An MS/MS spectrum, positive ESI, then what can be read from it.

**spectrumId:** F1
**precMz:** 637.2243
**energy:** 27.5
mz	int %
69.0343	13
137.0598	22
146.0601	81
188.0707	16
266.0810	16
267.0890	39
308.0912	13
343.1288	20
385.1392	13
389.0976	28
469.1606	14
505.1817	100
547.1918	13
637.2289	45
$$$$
Mass differences fit C5H8O4 to 505.1817. Candidate ion formulas, none certain: C29H37N2O14+ 0.24.

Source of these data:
Species named by the depositors: Bassia scoparia
Mass spectrometer: Q Exactive
Title: Reference metabolome of Bassia scoparia, several tissues, redundant spectra removed
